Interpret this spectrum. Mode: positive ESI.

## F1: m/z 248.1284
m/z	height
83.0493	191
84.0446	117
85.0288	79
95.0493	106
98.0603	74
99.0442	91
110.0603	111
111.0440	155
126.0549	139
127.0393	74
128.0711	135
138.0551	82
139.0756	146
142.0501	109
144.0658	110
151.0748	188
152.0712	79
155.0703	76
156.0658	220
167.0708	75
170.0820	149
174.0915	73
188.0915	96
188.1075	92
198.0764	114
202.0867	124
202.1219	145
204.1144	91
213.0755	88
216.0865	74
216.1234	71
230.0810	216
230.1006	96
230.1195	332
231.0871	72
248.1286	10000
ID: Best ion formula, uncertain: C14H18NO3+. Estimated probability 0.84. Retention time: 1.1 min.
Annotated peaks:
83.0493: C5H7O+
84.0446: C4H6NO+
85.0288: C4H5O2+
95.0493: C6H7O+
98.0603: C5H8NO+
99.0442: C5H7O2+
110.0603: C6H8NO+
111.0440: C6H7O2+
126.0549: C6H8NO2+
127.0393: C6H7O3+
128.0711: C6H10NO2+
138.0551: C7H8NO2+
139.0756: C8H11O2+
142.0501: C6H8NO3+
144.0658: C6H10NO3+
151.0748: C9H11O2+
152.0712: C8H10NO2+
155.0703: C8H11O3+
156.0658: C7H10NO3+
167.0708: C9H11O3+
170.0820: C8H12NO3+
174.0915: C11H12NO+
188.1075: C12H14NO+
202.0867: C12H12NO2+
204.1144: C13H16O2+•
248.1286: C14H18NO3+ (precursor)

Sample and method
Source given for the study: Ocean Environmental Samples
Instrument: Q Exactive
This injection: method: Q Exactive
Project: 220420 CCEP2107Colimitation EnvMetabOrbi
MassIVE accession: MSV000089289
